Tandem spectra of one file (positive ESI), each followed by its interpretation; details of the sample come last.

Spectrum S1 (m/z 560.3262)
strong (>30%): 133.0859 89.0597 [C4H9O2+] 87.0441 [C4H7O2+]
medium (5-30%): 308.1476 271.1302 177.1121 [C8H17O4+] 173.0810 [C8H13O4+] 155.0701 [C8H11O3+] 129.0546 [C6H9O3+] 111.0442 [C6H7O2+] 99.0440 [C5H7O2+] 85.0285 [C4H5O2+] 73.0287 [C3H5O2+] 69.0339 [C4H5O+] 59.0609
weak (<5%): 543.3022 448.3453 447.3471 331.1765 267.2877 217.1065 199.0952 193.0657 175.0977 151.0963 135.0804 131.0703 127.0757 125.0595 113.0601 105.0695 103.0393 95.0490 83.0492 81.0699 73.0651
Call: C24H50NO13+; most likely C24H46O13 as [M+NH4]+. No structure assigned. tR 2.8 min.

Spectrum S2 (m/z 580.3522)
strong (>30%): 89.0597 [C4H9O2+] 87.0441 [C4H7O2+]
medium (5-30%): 271.1290 133.0858 131.0704 [C6H11O3+] 113.0596 [C6H9O2+] 95.0492 [C6H7O+] 73.0286 [C3H5O2+]
weak (<5%): 447.3485 219.1229 201.1124 177.1124 175.0971 157.0858 139.0751 134.0893 129.0545 117.0909 [C6H13O2+] 97.0648 90.0629 88.0476 85.0285 73.0651 69.0337 67.0546 59.0496 [C3H7O+]
Call: Tentative composition C24H54NO14+. tR 2.8 min.
Structure candidates for C24H50O14 [M+NH4]+, most likely first: OCCOCCOCCOCCOCCOCCOCCOCCOCCOCCOCCOCCOO (0.20); OCCOCCOCCOCCOCCOCCOOCCOCCOCCOCCOCCOCCO (0.04); not listed (0.76)

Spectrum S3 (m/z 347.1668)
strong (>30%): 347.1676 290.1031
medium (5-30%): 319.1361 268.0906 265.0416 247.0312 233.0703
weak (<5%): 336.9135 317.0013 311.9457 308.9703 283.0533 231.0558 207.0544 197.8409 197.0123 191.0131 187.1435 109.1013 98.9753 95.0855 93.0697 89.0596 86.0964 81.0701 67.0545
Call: Ion formula C14H28NaO8+; adduct and structure open. Another ion of the same compound would help confirm this. tR 2.8 min.

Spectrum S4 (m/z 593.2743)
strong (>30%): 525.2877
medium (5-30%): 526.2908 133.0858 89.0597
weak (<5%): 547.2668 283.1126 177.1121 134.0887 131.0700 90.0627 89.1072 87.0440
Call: Fragments with one fitting formula: 89.0597 C4H9O2+. Often a marker: 89.0597 (polyethylene glycol unit); isomers are possible. tR 2.8 min.

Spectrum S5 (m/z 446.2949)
strong (>30%): 271.1299 133.0858 105.0697 [C8H9+] 89.0598 [C4H9O2+]
medium (5-30%): 428.8520 290.1044 118.0591 103.0394 [C4H7O3+] 87.0441 [C4H7O2+] 86.0965 79.0544 [C6H7+] 73.0287 [C3H5O2+]
weak (<5%): 55.0618
Call: Tentative composition C19H44NO10+. tR 2.8 min.
Structure candidates for C19H40O10 [M+NH4]+, most likely first: OCCOCCOCCOCCOCCCOCCOCCOCCOCCO (in silico) (0.08); nonaethylene glycol monomethyl ether, COCCOCCOCCOCCOCCOCCOCCOCCOCCO (0.07); not listed (0.85)

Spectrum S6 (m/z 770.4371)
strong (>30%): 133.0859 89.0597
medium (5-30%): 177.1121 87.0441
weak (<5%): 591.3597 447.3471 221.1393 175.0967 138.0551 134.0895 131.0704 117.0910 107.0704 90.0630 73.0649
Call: Fragments with one fitting formula: 89.0597 C4H9O2+, 87.0441 C4H7O2+. Often a marker: 89.0597 (polyethylene glycol unit); isomers are possible. tR 2.9 min.

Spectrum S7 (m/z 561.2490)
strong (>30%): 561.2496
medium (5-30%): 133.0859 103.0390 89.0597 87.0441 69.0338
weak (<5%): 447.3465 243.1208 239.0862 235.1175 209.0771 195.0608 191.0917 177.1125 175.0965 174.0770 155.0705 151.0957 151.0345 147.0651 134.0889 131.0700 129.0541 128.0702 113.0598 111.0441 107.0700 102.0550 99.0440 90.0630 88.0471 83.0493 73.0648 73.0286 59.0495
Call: Fragments with one fitting formula: 131.0700 C6H11O3+, 113.0598 C6H9O2+, 111.0441 C6H7O2+, 103.0390 C4H7O3+, 102.0550 C4H8NO2+, 89.0597 C4H9O2+, 87.0441 C4H7O2+, 83.0493 C5H7O+, 73.0286 C3H5O2+, 69.0338 C4H5O+. Often a marker: 89.0597 (polyethylene glycol unit); isomers are possible. Ranked ion formulas (unconfirmed): C21H41N2O15+ (92% of fragment height). tR 2.9 min.

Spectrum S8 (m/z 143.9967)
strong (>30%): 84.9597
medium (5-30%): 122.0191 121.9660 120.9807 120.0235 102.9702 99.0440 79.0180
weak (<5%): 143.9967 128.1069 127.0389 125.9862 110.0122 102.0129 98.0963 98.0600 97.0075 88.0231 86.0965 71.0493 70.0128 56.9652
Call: Likely inorganic or metal-containing ion. tR 2.9 min.

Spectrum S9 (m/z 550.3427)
strong (>30%): 133.0858 89.0597 [C4H9O2+] 87.0441 [C4H7O2+]
medium (5-30%): 177.1121 [C8H17O4+] 175.0964 [C8H15O4+] 163.0964 [C7H15O4+] 131.0702 [C6H11O3+] 103.0753 [C5H11O2+] 59.0495 [C3H7O+]
weak (<5%): 447.3470 415.2537 383.2268 371.2273 339.2021 327.2006 283.1745 253.1660 239.1487 221.1384 219.1228 209.1382 207.1226 147.1017 134.0892 121.0858 [C5H13O3+] 119.0706 117.0910 113.0595 107.0702 103.0389 90.0631 88.0474 77.0599 73.0651 73.0287 69.0337
Call: C23H52NO13+; most likely C23H48O13 as [M+NH4]+. No structure assigned. tR 2.9 min.

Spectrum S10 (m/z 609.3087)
strong (>30%): 133.0858 89.0597 [C4H9O2+]
medium (5-30%): 609.3097 [C26H50NaO14+ precursor] 177.1120 [C8H17O4+] 134.0891 90.0628 87.0440 [C4H7O2+]
weak (<5%): 547.3301 447.3457 293.1426 221.1388 178.1156 175.0963 131.0703 117.0909 107.0702 73.0650 62.0605
Call: C26H50NaO14+; most likely C26H50O14 as [M+Na]+. No structure assigned. Another ion of the same compound would help confirm this. tR 2.9 min.

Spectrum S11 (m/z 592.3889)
strong (>30%): 133.0858 89.0596 [C4H9O2+]
medium (5-30%): 177.1120 [C8H17O4+] 87.0440 [C4H7O2+]
weak (<5%): 592.3892 [C26H58NO13+ precursor] 547.3304 492.4026 447.3468 221.1385 175.0959 134.0888 131.0702 [C6H11O3+] 117.0908 103.0388 90.0629 73.0650
Call: C26H58NO13+; most likely C26H54O13 as [M+NH4]+. No structure assigned. Class: Organooxygen compounds. tR 2.9 min.
Structure candidates for C26H54O13 [M+NH4]+, most likely first: CCOCCOCCOCCOCCOCCOCCOCCOCCOCCOCCOCCOCCO (0.43); OCCOCCOCCOCCOCCOCCCCOCCOCCOCCOCCOCCOCCO (0.05); not listed (0.52)

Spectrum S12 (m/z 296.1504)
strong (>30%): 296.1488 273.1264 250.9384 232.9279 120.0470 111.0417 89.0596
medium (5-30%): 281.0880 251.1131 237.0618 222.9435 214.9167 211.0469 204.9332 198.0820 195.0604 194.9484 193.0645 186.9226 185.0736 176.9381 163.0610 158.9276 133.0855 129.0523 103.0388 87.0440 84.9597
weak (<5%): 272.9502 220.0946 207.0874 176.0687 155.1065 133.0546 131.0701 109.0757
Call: Fragments with one fitting formula: 103.0388 C4H7O3+, 89.0596 C4H9O2+, 87.0440 C4H7O2+. Often a marker: 89.0596 (polyethylene glycol unit); isomers are possible. tR 2.9 min.

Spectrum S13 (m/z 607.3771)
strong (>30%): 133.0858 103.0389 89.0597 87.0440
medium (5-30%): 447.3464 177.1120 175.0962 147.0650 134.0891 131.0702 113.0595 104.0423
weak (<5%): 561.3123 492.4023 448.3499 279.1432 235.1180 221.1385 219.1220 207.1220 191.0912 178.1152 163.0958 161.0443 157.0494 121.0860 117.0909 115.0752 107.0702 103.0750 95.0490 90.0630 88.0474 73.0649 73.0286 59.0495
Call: Fragments with one fitting formula: 131.0702 C6H11O3+, 113.0595 C6H9O2+, 103.0389 C4H7O3+, 89.0597 C4H9O2+, 87.0440 C4H7O2+. Often a marker: 89.0597 (polyethylene glycol unit); isomers are possible. tR 3.0 min.

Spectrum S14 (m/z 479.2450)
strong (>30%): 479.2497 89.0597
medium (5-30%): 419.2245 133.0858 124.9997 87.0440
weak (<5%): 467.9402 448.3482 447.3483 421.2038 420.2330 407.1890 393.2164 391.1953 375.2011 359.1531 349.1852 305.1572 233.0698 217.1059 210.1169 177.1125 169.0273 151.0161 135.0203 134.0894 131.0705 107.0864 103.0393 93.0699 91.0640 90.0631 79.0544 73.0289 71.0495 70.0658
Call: Losses from the precursor: C2H4O2 to 419.2245. Fragments with one fitting formula: 103.0393 C4H7O3+, 89.0597 C4H9O2+, 87.0440 C4H7O2+, 71.0495 C4H7O+. Often a marker: 89.0597 (polyethylene glycol unit); isomers are possible. tR 3.0 min.

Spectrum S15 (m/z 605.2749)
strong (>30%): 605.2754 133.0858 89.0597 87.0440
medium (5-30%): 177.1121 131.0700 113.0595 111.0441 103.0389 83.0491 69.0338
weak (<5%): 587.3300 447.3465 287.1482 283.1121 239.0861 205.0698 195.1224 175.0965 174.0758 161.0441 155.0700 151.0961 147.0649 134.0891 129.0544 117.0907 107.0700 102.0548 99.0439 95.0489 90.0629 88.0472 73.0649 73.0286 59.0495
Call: Fragments with one fitting formula: 131.0700 C6H11O3+, 117.0907 C6H13O2+, 113.0595 C6H9O2+, 111.0441 C6H7O2+, 107.0700 C4H11O3+, 103.0389 C4H7O3+, 89.0597 C4H9O2+, 87.0440 C4H7O2+, 83.0491 C5H7O+, 73.0286 C3H5O2+, 69.0338 C4H5O+. Often a marker: 89.0597 (polyethylene glycol unit); isomers are possible. Ranked ion formulas (unconfirmed): C35H41O9+ (94% of fragment height); C23H45N2O16+ (94% of fragment height). tR 3.0 min.

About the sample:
Organism: Homo sapiens
Mass spectrometer: Q Exactive
Study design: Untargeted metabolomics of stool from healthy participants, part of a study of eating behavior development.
Method: C18 RP-UHPLC, Q Exactive, positive mode
Clinical group: healthy
Extract: ethanol-water (9:1)
Material: stool
Study: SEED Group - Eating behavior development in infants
Tags: Metabolomics
Repository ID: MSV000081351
